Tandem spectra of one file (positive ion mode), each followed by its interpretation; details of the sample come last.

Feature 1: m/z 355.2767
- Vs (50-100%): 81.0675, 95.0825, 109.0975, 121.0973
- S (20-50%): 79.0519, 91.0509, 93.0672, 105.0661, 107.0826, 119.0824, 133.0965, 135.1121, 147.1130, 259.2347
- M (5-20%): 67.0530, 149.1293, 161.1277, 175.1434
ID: Low-mass fragments fit 135.1121 C5H15N2O2+, 133.0965 C5H13N2O2+. Retention 481 s.

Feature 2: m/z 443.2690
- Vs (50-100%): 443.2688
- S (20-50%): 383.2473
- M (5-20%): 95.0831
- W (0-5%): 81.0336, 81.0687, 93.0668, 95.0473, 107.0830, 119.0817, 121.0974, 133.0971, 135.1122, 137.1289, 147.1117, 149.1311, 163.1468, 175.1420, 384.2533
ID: Losses from the precursor: C2H4O2 to 383.2473. Low-mass fragments fit 135.1122 C5H15N2O2+, 133.0971 C5H13N2O2+, 81.0336 C5H5O+. Retention 540 s.

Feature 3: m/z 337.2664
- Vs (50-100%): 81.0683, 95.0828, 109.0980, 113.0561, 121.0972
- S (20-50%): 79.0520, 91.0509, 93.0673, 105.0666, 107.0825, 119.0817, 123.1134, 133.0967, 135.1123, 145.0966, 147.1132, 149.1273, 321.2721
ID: Low-mass fragments fit 135.1123 C5H15N2O2+, 133.0967 C5H13N2O2+. Retention 482 s.

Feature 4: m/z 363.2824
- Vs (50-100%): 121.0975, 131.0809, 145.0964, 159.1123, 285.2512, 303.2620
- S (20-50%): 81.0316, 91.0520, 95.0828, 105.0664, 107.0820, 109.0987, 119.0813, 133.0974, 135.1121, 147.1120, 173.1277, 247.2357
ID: Losses from the precursor: C2H4O2 to 303.2620. Low-mass fragments fit 147.1120 C6H15N2O2+, 145.0964 C6H13N2O2+, 135.1121 C5H15N2O2+, 131.0809 C5H11N2O2+, 119.0813 C4H11N2O2+. Retention 519 s.

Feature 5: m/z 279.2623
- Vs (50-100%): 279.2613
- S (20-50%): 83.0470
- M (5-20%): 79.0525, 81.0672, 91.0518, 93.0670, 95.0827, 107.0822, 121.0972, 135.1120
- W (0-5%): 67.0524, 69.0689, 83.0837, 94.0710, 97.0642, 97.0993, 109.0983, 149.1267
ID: Low-mass fragments fit 135.1120 C5H15N2O2+, 69.0689 C5H9+. Retention 538 s.

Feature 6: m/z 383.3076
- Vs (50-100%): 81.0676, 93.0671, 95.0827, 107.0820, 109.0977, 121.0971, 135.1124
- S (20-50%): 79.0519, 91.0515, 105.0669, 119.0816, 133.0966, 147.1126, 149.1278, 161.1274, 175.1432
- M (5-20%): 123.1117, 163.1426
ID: Low-mass fragments fit 149.1278 C6H17N2O2+, 147.1126 C6H15N2O2+, 135.1124 C5H15N2O2+, 133.0966 C5H13N2O2+, 121.0971 C4H13N2O2+, 119.0816 C4H11N2O2+. Retention 512 s.

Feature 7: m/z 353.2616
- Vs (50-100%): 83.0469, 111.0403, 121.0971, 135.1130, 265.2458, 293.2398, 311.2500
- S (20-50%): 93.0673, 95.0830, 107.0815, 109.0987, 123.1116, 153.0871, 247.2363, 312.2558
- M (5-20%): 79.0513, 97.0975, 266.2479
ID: Losses from the precursor: C2H2O to 311.2500, C2H4O2 to 293.2398. Low-mass fragments fit 121.0971 C4H13N2O2+, 107.0815 C3H11N2O2+. Retention 541 s.

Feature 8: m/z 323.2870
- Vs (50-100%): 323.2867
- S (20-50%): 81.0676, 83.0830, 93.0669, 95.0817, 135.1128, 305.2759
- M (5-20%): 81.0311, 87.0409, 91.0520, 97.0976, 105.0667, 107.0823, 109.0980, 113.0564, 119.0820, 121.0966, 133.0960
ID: Losses from the precursor: H2O to 305.2759. Low-mass fragments fit 121.0966 C4H13N2O2+. Retention 510 s.

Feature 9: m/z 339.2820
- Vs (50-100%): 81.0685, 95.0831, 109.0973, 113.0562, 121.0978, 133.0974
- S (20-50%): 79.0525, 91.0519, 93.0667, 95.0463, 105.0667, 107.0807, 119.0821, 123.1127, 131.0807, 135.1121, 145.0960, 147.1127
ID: Low-mass fragments fit 135.1121 C5H15N2O2+, 131.0807 C5H11N2O2+, 107.0807 C3H11N2O2+. Retention 483 s.

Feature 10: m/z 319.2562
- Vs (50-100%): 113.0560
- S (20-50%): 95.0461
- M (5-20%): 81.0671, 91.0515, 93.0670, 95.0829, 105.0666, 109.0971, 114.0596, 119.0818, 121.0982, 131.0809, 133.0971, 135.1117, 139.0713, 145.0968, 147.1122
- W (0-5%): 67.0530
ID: No annotation. Retention 504 s.

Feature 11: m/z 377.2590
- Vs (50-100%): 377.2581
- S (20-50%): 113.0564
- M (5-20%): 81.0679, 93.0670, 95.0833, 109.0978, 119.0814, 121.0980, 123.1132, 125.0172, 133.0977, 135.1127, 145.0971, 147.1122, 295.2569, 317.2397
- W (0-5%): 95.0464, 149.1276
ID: Best ion formula, uncertain: C25H33N2O+. This ion alone may not settle the call. Retention 524 s.

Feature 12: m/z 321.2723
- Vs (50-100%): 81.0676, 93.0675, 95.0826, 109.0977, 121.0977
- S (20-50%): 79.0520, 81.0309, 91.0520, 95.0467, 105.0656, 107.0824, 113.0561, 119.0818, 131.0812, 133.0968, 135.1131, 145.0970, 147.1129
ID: Low-mass fragments fit 105.0656 C3H9N2O2+. Retention 518 s.

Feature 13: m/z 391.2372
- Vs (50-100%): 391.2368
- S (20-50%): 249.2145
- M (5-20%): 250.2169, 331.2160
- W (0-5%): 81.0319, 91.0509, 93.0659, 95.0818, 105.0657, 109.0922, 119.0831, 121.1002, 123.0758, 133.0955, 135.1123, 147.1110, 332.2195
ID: Losses from the precursor: C2H4O2 to 331.2160. Low-mass fragments fit 135.1123 C5H15N2O2+, 121.1002 C9H13+, 105.0657 C3H9N2O2+. Retention 510 s.

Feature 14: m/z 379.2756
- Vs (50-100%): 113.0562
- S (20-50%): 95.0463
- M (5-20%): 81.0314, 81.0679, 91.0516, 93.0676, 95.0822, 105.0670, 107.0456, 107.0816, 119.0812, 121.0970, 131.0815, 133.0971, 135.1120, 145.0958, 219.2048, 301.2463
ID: Low-mass fragments fit 135.1120 C5H15N2O2+, 133.0971 C5H13N2O2+, 131.0815 C5H11N2O2+, 121.0970 C4H13N2O2+, 119.0812 C4H11N2O2+, 107.0816 C3H11N2O2+. Retention 504 s.

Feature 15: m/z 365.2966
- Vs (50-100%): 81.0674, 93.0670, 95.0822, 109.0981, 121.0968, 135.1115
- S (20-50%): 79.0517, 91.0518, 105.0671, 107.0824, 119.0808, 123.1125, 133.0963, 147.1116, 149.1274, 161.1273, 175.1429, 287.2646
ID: Low-mass fragments fit 149.1274 C6H17N2O2+, 133.0963 C5H13N2O2+, 121.0968 C4H13N2O2+, 119.0808 C4H11N2O2+. Retention 511 s.

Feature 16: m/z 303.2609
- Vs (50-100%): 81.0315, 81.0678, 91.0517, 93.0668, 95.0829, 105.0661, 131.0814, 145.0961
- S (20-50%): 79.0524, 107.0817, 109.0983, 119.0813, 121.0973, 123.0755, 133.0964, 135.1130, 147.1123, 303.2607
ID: Not annotated. Retention 515 s.

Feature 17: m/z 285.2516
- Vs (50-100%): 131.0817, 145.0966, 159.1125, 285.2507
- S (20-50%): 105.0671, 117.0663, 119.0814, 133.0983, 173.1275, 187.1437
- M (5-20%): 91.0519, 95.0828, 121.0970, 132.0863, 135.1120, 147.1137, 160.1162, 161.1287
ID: Low-mass fragments fit 145.0966 C6H13N2O2+, 135.1120 C5H15N2O2+, 121.0970 C4H13N2O2+, 119.0814 C4H11N2O2+. Retention 519 s.

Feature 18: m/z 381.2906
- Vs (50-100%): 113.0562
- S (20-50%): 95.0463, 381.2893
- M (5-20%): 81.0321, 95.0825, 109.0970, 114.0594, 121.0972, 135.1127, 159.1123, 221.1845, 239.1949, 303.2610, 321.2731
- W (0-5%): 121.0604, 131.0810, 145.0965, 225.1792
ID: Low-mass fragments fit 135.1127 C5H15N2O2+, 121.0972 C4H13N2O2+. Retention 531 s.

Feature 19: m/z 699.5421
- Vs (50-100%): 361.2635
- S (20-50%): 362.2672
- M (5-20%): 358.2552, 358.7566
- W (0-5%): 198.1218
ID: Formula candidates: C37H77N2NaO6P+ 0.11. Retention 484 s.

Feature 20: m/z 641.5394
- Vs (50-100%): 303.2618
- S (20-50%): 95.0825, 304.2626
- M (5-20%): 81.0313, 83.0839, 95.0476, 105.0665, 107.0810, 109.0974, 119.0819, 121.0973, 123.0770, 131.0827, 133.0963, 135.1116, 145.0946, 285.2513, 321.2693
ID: Low-mass fragments fit 133.0963 C5H13N2O2+, 107.0810 C3H11N2O2+. Retention 484 s.

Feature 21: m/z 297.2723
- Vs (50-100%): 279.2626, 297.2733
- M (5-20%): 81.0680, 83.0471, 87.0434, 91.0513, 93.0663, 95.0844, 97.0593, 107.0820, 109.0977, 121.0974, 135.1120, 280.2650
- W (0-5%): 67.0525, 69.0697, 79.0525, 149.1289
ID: Losses from the precursor: H2O to 279.2626. Low-mass fragments fit 87.0434 C4H7O2+. Retention 538 s.

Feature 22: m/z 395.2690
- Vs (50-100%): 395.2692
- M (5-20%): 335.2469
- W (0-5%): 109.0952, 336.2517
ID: Best ion formula, uncertain: C25H35N2O2+. Retention 525 s.
Candidates for C25H34N2O2 [M+H]+, with the chance of each: CC(=O)OC1CCC2(C)C(=CCC3C2CCC2(C)C(C4=CNNC=C4)=CCC32)C1 (12%); CC(=O)OC1CCC2(C)C(=CCC3C2CCC2(C)C(n4cnc(C)c4)=CCC32)C1 (3%); none of these (85%)
Assigned peaks: 335.2469 C23H31N2+; 395.2692 precursor

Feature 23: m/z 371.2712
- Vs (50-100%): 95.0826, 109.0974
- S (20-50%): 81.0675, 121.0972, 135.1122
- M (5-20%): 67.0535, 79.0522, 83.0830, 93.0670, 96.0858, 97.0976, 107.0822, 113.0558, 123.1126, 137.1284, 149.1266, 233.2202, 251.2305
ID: Low-mass fragments fit 135.1122 C5H15N2O2+, 121.0972 C4H13N2O2+, 67.0535 C5H7+. Retention 498 s.

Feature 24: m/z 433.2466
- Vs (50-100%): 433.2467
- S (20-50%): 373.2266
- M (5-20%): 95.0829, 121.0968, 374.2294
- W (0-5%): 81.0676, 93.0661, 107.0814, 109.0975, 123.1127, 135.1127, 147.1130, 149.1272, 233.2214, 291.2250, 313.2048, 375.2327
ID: Losses from the precursor: C2H4O2 to 373.2266. Low-mass fragments fit 135.1127 C5H15N2O2+, 121.0968 C4H13N2O2+, 107.0814 C3H11N2O2+. Retention 494 s.

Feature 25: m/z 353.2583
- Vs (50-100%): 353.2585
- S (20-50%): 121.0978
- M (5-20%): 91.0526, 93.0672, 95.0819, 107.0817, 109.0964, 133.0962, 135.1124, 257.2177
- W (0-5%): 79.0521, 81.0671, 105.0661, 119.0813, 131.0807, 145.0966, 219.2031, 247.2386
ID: Low-mass fragments fit 145.0966 C6H13N2O2+, 135.1124 C5H15N2O2+, 133.0962 C5H13N2O2+, 131.0807 C5H11N2O2+, 119.0813 C4H11N2O2+. Retention 490 s.

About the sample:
Source given for the study: food metagenome
Instrument: maXis
Method: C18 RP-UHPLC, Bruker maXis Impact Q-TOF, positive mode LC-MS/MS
Material: food and beverage
Extract: ethanol
Title: Global Foodomics dataset 3500
